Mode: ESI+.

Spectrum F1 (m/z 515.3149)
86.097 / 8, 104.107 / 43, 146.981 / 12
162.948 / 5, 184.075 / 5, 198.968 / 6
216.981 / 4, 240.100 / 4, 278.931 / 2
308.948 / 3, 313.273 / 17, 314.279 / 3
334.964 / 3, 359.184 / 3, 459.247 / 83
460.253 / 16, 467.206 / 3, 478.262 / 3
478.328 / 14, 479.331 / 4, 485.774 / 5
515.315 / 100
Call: Fragments with one fitting formula: 104.107 C5H14NO+, 86.097 C5H12N+. Possible markers: 104.107 (choline). Eluted at 267 s.

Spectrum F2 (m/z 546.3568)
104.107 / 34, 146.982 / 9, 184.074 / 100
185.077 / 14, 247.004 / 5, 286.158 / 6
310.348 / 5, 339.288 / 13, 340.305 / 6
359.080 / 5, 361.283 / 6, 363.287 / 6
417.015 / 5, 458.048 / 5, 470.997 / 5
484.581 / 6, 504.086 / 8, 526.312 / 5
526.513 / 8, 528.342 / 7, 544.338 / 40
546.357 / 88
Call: C28H53NO7P+; most likely C28H52NO7P as [M+H]+. No structure assigned. Likely class: Glycerophospholipids. (p = 0.83). Eluted at 272 s.
Fragment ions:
104.107 = C5H14NO+
286.158 = C21H20N+
310.348 = C21H44N+
339.288 = C21H39O3+
361.283 = C20H42O3P+
363.287 = C23H39O3+
528.342 = C28H51NO6P+ (H2O lost)
546.357 = C28H53NO7P+ (precursor)

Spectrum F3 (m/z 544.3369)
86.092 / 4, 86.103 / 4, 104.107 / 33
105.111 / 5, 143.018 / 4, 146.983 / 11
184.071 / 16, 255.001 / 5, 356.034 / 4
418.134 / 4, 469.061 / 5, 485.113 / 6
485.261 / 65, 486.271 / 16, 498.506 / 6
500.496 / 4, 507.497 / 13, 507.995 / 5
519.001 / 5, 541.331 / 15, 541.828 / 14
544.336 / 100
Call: Probably LPC 18:1, C26H52NO7P, as [M+Na]+. (p = 0.74). Eluted at 283 s.
Fragment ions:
104.107 = C5H14NO+
146.983 = C4H4O4P+
184.071 = C9H12O4+•
485.261 = C23H43NaO7P+ (C3H9N lost)
544.336 = C26H52NNaO7P+ (precursor)

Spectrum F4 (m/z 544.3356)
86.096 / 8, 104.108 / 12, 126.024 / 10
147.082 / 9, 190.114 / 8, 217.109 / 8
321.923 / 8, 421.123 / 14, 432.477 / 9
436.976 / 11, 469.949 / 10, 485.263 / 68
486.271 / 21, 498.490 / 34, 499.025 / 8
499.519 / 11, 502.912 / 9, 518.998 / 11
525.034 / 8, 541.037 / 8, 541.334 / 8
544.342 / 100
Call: Losses from the precursor: C3H9N to 485.263. Fragments with one fitting formula: 86.096 C5H12N+. Eluted at 285 s.

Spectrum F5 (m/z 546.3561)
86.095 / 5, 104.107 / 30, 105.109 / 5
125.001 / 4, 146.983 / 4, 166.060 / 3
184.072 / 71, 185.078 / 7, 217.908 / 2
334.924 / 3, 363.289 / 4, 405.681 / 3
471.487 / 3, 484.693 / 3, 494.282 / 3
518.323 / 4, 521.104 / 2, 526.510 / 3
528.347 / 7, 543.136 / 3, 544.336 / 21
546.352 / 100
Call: A weak lead: LPC 20:3, C28H52NO7P, [M+H]+. (p = 0.68). Eluted at 270 s.
Fragment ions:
86.095 = C5H12N+
104.107 = C5H14NO+
146.983 = C4H4O4P+
184.072 = C5H15NO4P+
363.289 = C23H39O3+
518.323 = C26H49NO7P+ (C2H4 lost)
546.352 = C28H53NO7P+ (precursor)

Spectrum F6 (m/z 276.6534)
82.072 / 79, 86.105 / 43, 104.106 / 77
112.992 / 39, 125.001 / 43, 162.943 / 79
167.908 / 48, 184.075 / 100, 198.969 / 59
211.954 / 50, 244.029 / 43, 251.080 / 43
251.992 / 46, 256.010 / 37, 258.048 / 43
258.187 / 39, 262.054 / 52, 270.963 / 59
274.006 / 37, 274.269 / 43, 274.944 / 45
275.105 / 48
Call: No confident match or formula. Eluted at 269 s.

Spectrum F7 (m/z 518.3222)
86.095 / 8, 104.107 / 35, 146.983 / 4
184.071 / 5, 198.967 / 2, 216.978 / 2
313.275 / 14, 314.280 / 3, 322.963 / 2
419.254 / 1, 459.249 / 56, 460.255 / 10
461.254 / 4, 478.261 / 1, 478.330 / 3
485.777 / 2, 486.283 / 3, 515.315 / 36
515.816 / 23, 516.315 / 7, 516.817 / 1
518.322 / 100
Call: Probably LPC 16:0, C24H50NO7P, as [M+Na]+. (p = 0.89). Eluted at 269 s.
Fragment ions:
86.095 = C5H12N+
104.107 = C5H14NO+
146.983 = C4H4O4P+
459.249 = C21H41NaO7P+ (C3H9N lost)
478.330 = C24H49NO6P+ (HNaO lost)

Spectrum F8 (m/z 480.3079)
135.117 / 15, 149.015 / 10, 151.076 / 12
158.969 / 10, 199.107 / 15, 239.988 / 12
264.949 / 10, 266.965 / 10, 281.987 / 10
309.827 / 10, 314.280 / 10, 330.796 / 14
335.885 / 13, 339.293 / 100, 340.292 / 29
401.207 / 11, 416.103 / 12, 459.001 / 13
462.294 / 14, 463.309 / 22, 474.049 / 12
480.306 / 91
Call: Composition C23H47NO7P+; not identified further. Eluted at 279 s.

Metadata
Organism or sample type: Mus musculus
Mass spectrometer: Bruker impact HD (Q-TOF)
Time: embryonic day 15.5
Study: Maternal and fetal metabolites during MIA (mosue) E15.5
Keywords: pregnancy, microbiome, fetomaternal, E15.5
Accession: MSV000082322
